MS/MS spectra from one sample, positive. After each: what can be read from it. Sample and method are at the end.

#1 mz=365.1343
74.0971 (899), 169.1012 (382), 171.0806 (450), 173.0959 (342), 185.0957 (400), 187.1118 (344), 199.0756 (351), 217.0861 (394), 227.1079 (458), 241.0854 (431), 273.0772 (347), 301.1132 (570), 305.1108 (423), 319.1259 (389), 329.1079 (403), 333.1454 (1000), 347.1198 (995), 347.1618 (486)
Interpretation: Tentative composition C17H21N2O7+. It comes off at 147 s.
Annotated peaks: 74.0971 C4H12N+ | 169.1012 C13H13+ (loss of C4H8N2O7) | 171.0806 C12H11O+ (loss of C5H10N2O6) | 173.0959 C12H13O+ (loss of C5H8N2O6) | 187.1118 C13H15O+ (loss of C4H6N2O6) | 199.0756 C13H11O2+ (loss of C4H10N2O5) | 217.0861 C13H13O3+ (loss of C4H8N2O4) | 227.1079 C15H15O2+ (loss of C2H6N2O5) | 273.0772 C15H13O5+ (loss of C2H8N2O2)

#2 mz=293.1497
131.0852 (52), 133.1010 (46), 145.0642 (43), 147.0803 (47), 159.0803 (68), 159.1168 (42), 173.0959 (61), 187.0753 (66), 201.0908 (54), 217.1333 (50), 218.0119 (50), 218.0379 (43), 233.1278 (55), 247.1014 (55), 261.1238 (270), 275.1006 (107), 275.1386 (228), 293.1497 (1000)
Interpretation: Likely formula C15H20N2O4 ([M+H]+, ion C15H21N2O4+). It comes off at 148 s.
Annotated peaks: 131.0852 C10H11+ (loss of C5H10N2O4) | 133.1010 C10H13+ (loss of C5H8N2O4) | 147.0803 C10H11O+ (loss of C5H10N2O3) | 159.0803 C11H11O+ (loss of C4H10N2O3) | 159.1168 C12H15+ (loss of C3H6N2O4) | 173.0959 C12H13O+ (loss of C3H8N2O3) | 187.0753 C12H11O2+ (loss of C3H10N2O2) | 201.0908 C13H13O2+ (loss of C2H8N2O2) | 261.1238 C14H17N2O3+ (loss of CH4O) | 293.1497 C15H21N2O4+ precursor

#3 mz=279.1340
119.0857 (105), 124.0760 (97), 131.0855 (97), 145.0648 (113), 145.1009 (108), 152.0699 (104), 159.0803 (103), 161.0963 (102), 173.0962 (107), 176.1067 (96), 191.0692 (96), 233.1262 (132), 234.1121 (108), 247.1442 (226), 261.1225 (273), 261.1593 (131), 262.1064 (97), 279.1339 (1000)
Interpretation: Tentative composition C14H19N2O4+. This scan alone may not settle the call. It comes off at 149 s.
Annotated peaks: 119.0857 C9H11+ (loss of C5H8N2O4) | 124.0760 C7H10NO+ (loss of C7H9NO3) | 131.0855 C10H11+ (loss of C4H8N2O4) | 145.0648 C10H9O+ (loss of C4H10N2O3) | 145.1009 C11H13+ (loss of C3H6N2O4) | 159.0803 C11H11O+ (loss of C3H8N2O3) | 161.0963 C11H13O+ (loss of C3H6N2O3) | 173.0962 C12H13O+ (loss of C2H6N2O3) | 176.1067 C11H14NO+ (loss of C3H5NO3) | 279.1339 C14H19N2O4+ precursor

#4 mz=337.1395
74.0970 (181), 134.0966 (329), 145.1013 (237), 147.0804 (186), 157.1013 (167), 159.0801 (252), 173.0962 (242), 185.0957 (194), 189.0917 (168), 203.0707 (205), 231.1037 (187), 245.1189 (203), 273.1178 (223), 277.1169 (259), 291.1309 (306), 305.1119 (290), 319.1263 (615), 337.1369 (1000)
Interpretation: Small ions: 157.1013 C12H13+, 145.1013 C11H13+, 134.0966 C9H12N+, 74.0970 C4H12N+. It comes off at 152 s.

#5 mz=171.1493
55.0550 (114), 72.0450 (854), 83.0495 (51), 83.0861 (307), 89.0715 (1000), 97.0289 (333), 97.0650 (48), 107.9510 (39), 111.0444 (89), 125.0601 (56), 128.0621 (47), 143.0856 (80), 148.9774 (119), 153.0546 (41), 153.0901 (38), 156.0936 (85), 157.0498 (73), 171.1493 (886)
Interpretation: [M+H]+ of C9H18N2O; best candidate, uncertain: 3-Cyclohexyl-1,1-dimethylurea, CN(C)C(=O)NC1CCCCC1. It comes off at 152 s.
Candidates for C9H18N2O [M+H]+, with the chance of each: 3-Cyclohexyl-1,1-dimethylurea, CN(C)C(=O)NC1CCCCC1 0.63 | something else 0.37
Annotated peaks: 55.0550 C4H7+ (loss of C5H12N2O) | 72.0450 C3H6NO+ (loss of C6H13N) | 83.0495 C5H7O+ (loss of C4H12N2) | 83.0861 C6H11+ (loss of C3H8N2O) | 89.0715 C3H9N2O+ (loss of C6H10) | 97.0650 C6H9O+ (loss of C3H10N2) | 171.1493 C9H19N2O+ precursor

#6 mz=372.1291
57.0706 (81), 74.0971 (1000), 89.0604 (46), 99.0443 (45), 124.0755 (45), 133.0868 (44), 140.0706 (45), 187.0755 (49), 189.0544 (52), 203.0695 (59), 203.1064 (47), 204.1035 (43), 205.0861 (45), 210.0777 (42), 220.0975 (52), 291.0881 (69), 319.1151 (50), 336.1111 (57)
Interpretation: Tentative composition C16H22NO9+. It comes off at 154 s.
Annotated peaks: 57.0706 C4H9+ | 74.0971 C4H12N+ | 89.0604 C4H9O2+ | 99.0443 C5H7O2+ | 124.0755 C7H10NO+ | 133.0868 C6H13O3+ | 140.0706 C7H10NO2+ | 187.0755 C12H11O2+ (loss of C4H11NO7) | 189.0544 C11H9O3+ (loss of C5H13NO6) | 204.1035 C12H14NO2+ (loss of C4H8O7) | 205.0861 C12H13O3+ (loss of C4H9NO6) | 210.0777 C10H12NO4+ (loss of C6H10O5) | 220.0975 C12H14NO3+ (loss of C4H8O6) | 291.0881 C15H15O6+ (loss of CH7NO3)

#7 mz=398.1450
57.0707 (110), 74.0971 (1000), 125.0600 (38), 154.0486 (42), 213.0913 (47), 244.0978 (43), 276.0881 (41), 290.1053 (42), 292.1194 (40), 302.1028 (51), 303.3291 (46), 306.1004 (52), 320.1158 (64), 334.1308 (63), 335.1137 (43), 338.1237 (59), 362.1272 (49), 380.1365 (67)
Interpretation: Tentative composition C18H24NO9+. This ion alone may not settle the call. It comes off at 154 s.
Annotated peaks: 57.0707 C4H9+ | 74.0971 C4H12N+ | 213.0913 C14H13O2+ (loss of C4H11NO7) | 244.0978 C14H14NO3+ (loss of C4H10O6) | 276.0881 C14H14NO5+ (loss of C4H10O4) | 302.1028 C16H16NO5+ (loss of C2H8O4) | 334.1308 C17H20NO6+ (loss of CH2O2 + H2O) | 335.1137 C17H19O7+ (loss of CH5NO2) | 338.1237 C16H20NO7+ (loss of C2H4O2) | 380.1365 C18H22NO8+ (loss of H2O)

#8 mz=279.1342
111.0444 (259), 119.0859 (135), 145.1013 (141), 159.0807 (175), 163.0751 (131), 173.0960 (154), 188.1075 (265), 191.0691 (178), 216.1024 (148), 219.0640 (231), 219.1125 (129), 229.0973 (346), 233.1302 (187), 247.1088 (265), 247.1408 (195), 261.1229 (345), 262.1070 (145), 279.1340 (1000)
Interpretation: Tentative composition C14H19N2O4+. It comes off at 155 s.
Annotated peaks: 111.0444 C6H7O2+ (loss of C8H12N2O2) | 119.0859 C9H11+ (loss of C5H8N2O4) | 145.1013 C11H13+ (loss of C3H6N2O4) | 159.0807 C11H11O+ (loss of C3H8N2O3) | 163.0751 C10H11O2+ (loss of C4H8N2O2) | 173.0960 C12H13O+ (loss of C2H6N2O3) | 188.1075 C12H14NO+ (loss of C2H5NO3) | 216.1024 C13H14NO2+ (loss of CH5NO2) | 229.0973 C13H13N2O2+ (loss of CH6O2) | 233.1302 C13H17N2O2+ (loss of CH2O2) | 247.1088 C13H15N2O3+ (loss of CH4O) | 279.1340 C14H19N2O4+ precursor

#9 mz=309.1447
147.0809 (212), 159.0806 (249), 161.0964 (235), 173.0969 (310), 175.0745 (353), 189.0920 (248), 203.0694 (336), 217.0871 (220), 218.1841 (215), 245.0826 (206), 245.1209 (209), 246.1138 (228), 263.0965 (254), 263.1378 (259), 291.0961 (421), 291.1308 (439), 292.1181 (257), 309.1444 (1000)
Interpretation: Tentative composition C15H21N2O5+. This scan alone may not settle the call. It comes off at 156 s.
Annotated peaks: 147.0809 C10H11O+ (loss of C5H10N2O4) | 159.0806 C11H11O+ (loss of C4H10N2O4) | 161.0964 C11H13O+ (loss of C4H8N2O4) | 173.0969 C12H13O+ (loss of C3H8N2O4) | 189.0920 C12H13O2+ (loss of C3H8N2O3) | 217.0871 C13H13O3+ (loss of C2H8N2O2) | 245.0826 C14H13O4+ (loss of CH8N2O) | 246.1138 C14H16NO3+ (loss of CH5NO2) | 292.1181 C15H18NO5+ (loss of NH3) | 309.1444 C15H21N2O5+ precursor

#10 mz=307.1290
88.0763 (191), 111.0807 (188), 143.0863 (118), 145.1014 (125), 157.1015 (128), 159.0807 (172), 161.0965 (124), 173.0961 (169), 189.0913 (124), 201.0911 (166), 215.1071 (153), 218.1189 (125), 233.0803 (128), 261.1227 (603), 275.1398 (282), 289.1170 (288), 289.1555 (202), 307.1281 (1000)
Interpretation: Small ions: 159.0807 C11H11O+, 157.1015 C12H13+, 145.1014 C11H13+, 143.0863 C11H11+, 111.0807 C7H11O+, 88.0763 C4H10NO+. It comes off at 156 s.

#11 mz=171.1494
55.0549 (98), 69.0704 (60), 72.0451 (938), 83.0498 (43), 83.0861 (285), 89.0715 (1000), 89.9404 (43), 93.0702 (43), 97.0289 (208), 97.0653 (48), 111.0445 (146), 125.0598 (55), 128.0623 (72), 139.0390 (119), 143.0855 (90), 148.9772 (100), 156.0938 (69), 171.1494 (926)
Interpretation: [M+H]+ of C9H18N2O; best candidate, uncertain: 3-Cyclohexyl-1,1-dimethylurea, CN(C)C(=O)NC1CCCCC1. It comes off at 159 s.
Candidates for C9H18N2O [M+H]+, with the chance of each: 3-Cyclohexyl-1,1-dimethylurea, CN(C)C(=O)NC1CCCCC1 0.62 | something else 0.38
Annotated peaks: 55.0549 C4H7+ (loss of C5H12N2O) | 69.0704 C5H9+ (loss of C4H10N2O) | 72.0451 C3H6NO+ (loss of C6H13N) | 83.0498 C5H7O+ (loss of C4H12N2) | 83.0861 C6H11+ (loss of C3H8N2O) | 89.0715 C3H9N2O+ (loss of C6H10) | 93.0702 C7H9+ (loss of C2H10N2O) | 97.0653 C6H9O+ (loss of C3H10N2) | 171.1494 C9H19N2O+ precursor

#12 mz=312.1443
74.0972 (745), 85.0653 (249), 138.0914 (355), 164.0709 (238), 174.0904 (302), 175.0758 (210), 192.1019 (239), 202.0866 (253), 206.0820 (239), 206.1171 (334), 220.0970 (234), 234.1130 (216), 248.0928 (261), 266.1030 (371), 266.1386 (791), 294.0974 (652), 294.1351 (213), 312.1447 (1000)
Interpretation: Likely formula C15H21NO6 ([M+H]+, ion C15H22NO6+). It comes off at 159 s.
Candidates for C15H21NO6 [M+H]+, with the chance of each: Domoic acid, CC(=CC=CC(C)C(=O)O)C1CNC(C(=O)O)C1CC(=O)O 0.39 | something else 0.61
Annotated peaks: 74.0972 C4H12N+ | 85.0653 C5H9O+ | 138.0914 C8H12NO+ (loss of C7H10O5) | 164.0709 C9H10NO2+ (loss of C6H12O4) | 175.0758 C11H11O2+ (loss of C4H11NO4) | 192.1019 C11H14NO2+ (loss of C4H8O4) | 202.0866 C12H12NO2+ (loss of C3H10O4) | 206.0820 C11H12NO3+ (loss of C4H10O3) | 220.0970 C12H14NO3+ (loss of C3H8O3) | 234.1130 C13H16NO3+ (loss of C2H6O3) | 248.0928 C13H14NO4+ (loss of C2H8O2) | 266.1030 C13H16NO5+ (loss of C2H6O) | 294.1351 C15H20NO5+ (loss of H2O) | 312.1447 C15H22NO6+ precursor

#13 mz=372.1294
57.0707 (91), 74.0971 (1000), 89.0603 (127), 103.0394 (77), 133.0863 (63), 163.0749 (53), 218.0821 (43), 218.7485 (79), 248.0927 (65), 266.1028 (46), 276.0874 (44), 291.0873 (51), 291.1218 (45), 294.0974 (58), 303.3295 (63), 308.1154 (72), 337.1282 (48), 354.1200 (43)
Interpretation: Tentative composition C16H22NO9+. It comes off at 162 s.
Annotated peaks: 57.0707 C4H9+ | 74.0971 C4H12N+ | 89.0603 C4H9O2+ | 103.0394 C4H7O3+ | 133.0863 C6H13O3+ | 218.0821 C12H12NO3+ (loss of C4H10O6) | 248.0927 C13H14NO4+ (loss of C3H8O5) | 266.1028 C13H16NO5+ (loss of C3H6O4) | 276.0874 C14H14NO5+ (loss of C2H8O4) | 291.0873 C15H15O6+ (loss of CH7NO3) | 294.0974 C14H16NO6+ (loss of C2H6O3) | 354.1200 C16H20NO8+ (loss of H2O)

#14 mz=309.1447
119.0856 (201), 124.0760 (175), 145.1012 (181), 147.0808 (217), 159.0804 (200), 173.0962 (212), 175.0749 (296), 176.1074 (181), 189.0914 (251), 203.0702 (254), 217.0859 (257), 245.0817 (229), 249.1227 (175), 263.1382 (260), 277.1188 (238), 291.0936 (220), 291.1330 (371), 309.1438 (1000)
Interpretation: Tentative composition C15H21N2O5+. This scan alone may not settle the call. It comes off at 162 s.
Annotated peaks: 119.0856 C9H11+ (loss of C6H10N2O5) | 124.0760 C7H10NO+ (loss of C8H11NO4) | 145.1012 C11H13+ (loss of C4H8N2O5) | 147.0808 C10H11O+ (loss of C5H10N2O4) | 159.0804 C11H11O+ (loss of C4H10N2O4) | 173.0962 C12H13O+ (loss of C3H8N2O4) | 176.1074 C11H14NO+ (loss of C4H7NO4) | 189.0914 C12H13O2+ (loss of C3H8N2O3) | 203.0702 C12H11O3+ (loss of C3H10N2O2) | 217.0859 C13H13O3+ (loss of C2H8N2O2) | 245.0817 C14H13O4+ (loss of CH8N2O) | 277.1188 C14H17N2O4+ (loss of CH4O) | 309.1438 C15H21N2O5+ precursor

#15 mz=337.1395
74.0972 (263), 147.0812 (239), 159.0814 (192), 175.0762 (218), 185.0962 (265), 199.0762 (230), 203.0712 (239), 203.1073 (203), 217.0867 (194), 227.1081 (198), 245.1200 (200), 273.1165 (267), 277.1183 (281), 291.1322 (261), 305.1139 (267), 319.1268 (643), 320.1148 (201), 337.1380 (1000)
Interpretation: Losses from the precursor: NH3 to 320.1148, CH4O to 305.1139, C2H4O2 to 277.1183. Small ions: 74.0972 C4H12N+. It comes off at 163 s.

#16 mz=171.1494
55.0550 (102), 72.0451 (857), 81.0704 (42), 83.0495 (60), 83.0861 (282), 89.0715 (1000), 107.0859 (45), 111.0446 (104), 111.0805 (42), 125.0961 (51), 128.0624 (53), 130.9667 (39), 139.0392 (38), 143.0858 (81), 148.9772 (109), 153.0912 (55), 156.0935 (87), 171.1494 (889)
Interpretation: [M+H]+ of C9H18N2O; best candidate, uncertain: 3-Cyclohexyl-1,1-dimethylurea, CN(C)C(=O)NC1CCCCC1. It comes off at 166 s.
Candidates for C9H18N2O [M+H]+, with the chance of each: 3-Cyclohexyl-1,1-dimethylurea, CN(C)C(=O)NC1CCCCC1 0.63 | something else 0.37
Annotated peaks: 55.0550 C4H7+ (loss of C5H12N2O) | 72.0451 C3H6NO+ (loss of C6H13N) | 81.0704 C6H9+ (loss of C3H10N2O) | 83.0495 C5H7O+ (loss of C4H12N2) | 83.0861 C6H11+ (loss of C3H8N2O) | 89.0715 C3H9N2O+ (loss of C6H10) | 107.0859 C8H11+ (loss of CH8N2O) | 111.0805 C7H11O+ (loss of C2H8N2) | 125.0961 C8H13O+ (loss of CH6N2) | 171.1494 C9H19N2O+ precursor

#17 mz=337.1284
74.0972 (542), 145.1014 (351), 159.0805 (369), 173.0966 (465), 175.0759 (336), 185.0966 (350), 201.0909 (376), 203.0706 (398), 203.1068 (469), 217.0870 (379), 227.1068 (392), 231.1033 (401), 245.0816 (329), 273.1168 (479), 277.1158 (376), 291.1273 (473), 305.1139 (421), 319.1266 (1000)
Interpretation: Losses from the precursor: C6H10O5 to 175.0759. Small ions: 159.0805 C11H11O+, 145.1014 C11H13+, 74.0972 C4H12N+. It comes off at 166 s.

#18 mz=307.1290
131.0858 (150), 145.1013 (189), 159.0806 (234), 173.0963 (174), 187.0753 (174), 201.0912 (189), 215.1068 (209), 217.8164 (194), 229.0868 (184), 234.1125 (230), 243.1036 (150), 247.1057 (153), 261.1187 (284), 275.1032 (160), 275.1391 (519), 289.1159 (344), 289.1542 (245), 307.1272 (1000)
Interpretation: Losses from the precursor: CH4O to 275.1032. Small ions: 173.0963 C12H13O+, 159.0806 C11H11O+, 145.1013 C11H13+, 131.0858 C10H11+. It comes off at 166 s.

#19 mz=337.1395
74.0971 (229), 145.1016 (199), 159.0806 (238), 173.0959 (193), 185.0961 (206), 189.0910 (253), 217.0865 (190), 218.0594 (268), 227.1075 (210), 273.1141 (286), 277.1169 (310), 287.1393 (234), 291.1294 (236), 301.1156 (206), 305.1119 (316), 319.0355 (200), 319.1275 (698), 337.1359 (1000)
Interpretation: Small ions: 159.0806 C11H11O+, 145.1016 C11H13+, 74.0971 C4H12N+. It comes off at 169 s.

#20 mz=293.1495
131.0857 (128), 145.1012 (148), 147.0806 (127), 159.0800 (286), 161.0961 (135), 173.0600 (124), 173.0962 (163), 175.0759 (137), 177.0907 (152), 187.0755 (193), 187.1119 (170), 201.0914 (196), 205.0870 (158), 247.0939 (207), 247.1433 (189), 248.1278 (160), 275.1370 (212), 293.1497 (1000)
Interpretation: Composition C15H21N2O4+; not identified further. This scan alone may not settle the call. It comes off at 170 s.
Candidates for C15H20N2O4 [M+H]+, with the chance of each: Bripiodionen, CC(C)C1OC(=C2C(=O)C(CC(N)=O)N=C2O)C=CC1C 0.10 | Epiderstatin, CC1CC(C)C(O)=NC1=CC(=O)CC1CC(=O)N=C(O)C1 0.09 | something else 0.81
Annotated peaks: 131.0857 C10H11+ (loss of C5H10N2O4) | 145.1012 C11H13+ (loss of C4H8N2O4) | 147.0806 C10H11O+ (loss of C5H10N2O3) | 159.0800 C11H11O+ (loss of C4H10N2O3) | 161.0961 C11H13O+ (loss of C4H8N2O3) | 173.0600 C11H9O2+ (loss of C4H12N2O2) | 173.0962 C12H13O+ (loss of C3H8N2O3) | 175.0759 C11H11O2+ (loss of C4H10N2O2) | 177.0907 C11H13O2+ (loss of C4H8N2O2) | 187.0755 C12H11O2+ (loss of C3H10N2O2) | 187.1119 C13H15O+ (loss of C2H6N2O3) | 201.0914 C13H13O2+ (loss of C2H8N2O2) | 205.0870 C12H13O3+ (loss of C3H8N2O) | 293.1497 C15H21N2O4+ precursor

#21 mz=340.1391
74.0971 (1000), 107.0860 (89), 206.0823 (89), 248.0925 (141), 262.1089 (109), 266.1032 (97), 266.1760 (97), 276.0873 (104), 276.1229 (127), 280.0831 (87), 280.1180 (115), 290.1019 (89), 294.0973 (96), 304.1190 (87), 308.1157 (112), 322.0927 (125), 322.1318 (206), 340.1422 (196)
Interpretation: Likely formula C16H21NO7 ([M+H]+, ion C16H22NO7+). It comes off at 170 s.
Annotated peaks: 74.0971 C4H12N+ | 107.0860 C8H11+ | 206.0823 C11H12NO3+ (loss of C5H10O4) | 248.0925 C13H14NO4+ (loss of C3H8O3) | 262.1089 C14H16NO4+ (loss of C2H6O3) | 266.1032 C13H16NO5+ (loss of C3H6O2) | 276.0873 C14H14NO5+ (loss of C2H8O2) | 280.0831 C13H14NO6+ (loss of C3H8O) | 304.1190 C16H18NO5+ (loss of 2 H2O) | 340.1422 C16H22NO7+ precursor

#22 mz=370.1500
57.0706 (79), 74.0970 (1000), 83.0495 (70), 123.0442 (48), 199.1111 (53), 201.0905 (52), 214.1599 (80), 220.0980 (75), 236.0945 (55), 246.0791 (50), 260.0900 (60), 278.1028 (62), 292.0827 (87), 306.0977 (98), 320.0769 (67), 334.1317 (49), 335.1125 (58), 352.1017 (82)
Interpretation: Tentative composition C17H24NO8+. This scan alone may not settle the call. It comes off at 174 s.
Annotated peaks: 57.0706 C4H9+ | 74.0970 C4H12N+ | 83.0495 C5H7O+ | 123.0442 C7H7O2+ | 214.1599 C15H20N+ (loss of C2H4O8) | 220.0980 C12H14NO3+ (loss of C5H10O5) | 278.1028 C14H16NO5+ (loss of C3H8O3) | 292.0827 C14H14NO6+ (loss of C3H10O2) | 306.0977 C15H16NO6+ (loss of C2H8O2)

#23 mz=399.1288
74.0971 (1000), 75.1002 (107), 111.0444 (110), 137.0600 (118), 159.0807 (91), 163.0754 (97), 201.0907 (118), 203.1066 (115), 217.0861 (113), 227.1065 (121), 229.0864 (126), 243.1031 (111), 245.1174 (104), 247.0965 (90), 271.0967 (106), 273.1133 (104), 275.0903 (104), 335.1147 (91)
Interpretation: Likely formula C18H22O10 ([M+H]+, ion C18H23O10+). It comes off at 174 s.

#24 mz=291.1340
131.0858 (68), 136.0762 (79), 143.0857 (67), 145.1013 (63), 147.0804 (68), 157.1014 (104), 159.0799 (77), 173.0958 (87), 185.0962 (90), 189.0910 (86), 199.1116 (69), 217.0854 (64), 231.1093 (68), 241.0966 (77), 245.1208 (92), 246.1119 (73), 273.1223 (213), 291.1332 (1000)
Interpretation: Small ions: 157.1014 C12H13+, 145.1013 C11H13+, 143.0857 C11H11+, 136.0762 C8H10NO+, 131.0858 C10H11+. Commonly read as 136.0762 (tyrosine immonium), though other structures fit. It comes off at 176 s.

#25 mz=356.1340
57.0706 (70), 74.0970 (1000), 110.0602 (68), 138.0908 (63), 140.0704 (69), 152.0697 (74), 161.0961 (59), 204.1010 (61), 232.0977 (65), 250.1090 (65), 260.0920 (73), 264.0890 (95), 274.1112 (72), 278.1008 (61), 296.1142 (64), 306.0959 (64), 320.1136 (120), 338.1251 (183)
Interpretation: Likely formula C16H21NO8 ([M+H]+, ion C16H22NO8+). It comes off at 180 s.
Annotated peaks: 57.0706 C4H9+ | 74.0970 C4H12N+ | 110.0602 C6H8NO+ | 140.0704 C7H10NO2+ | 161.0961 C11H13O+ (loss of C5H9NO7) | 232.0977 C13H14NO3+ (loss of C3H8O5) | 250.1090 C13H16NO4+ (loss of C3H6O4) | 260.0920 C14H14NO4+ (loss of C2H8O4) | 296.1142 C14H18NO6+ (loss of C2H4O2) | 320.1136 C16H18NO6+ (loss of 2 H2O) | 338.1251 C16H20NO7+ (loss of H2O)

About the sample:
Source given for the study: environmental samples
Mass spectrometer: Q Exactive HF
Preparation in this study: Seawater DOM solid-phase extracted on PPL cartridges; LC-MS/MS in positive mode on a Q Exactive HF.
Run details: setting: ocean cast 67; material: seawater dissolved organic matter; extract: PPL solid-phase extraction; method: LC-MS/MS positive mode, Q Exactive HF
Title: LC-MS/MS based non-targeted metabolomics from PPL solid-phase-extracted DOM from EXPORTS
Keywords: DOM, LC-MS/MS
Repository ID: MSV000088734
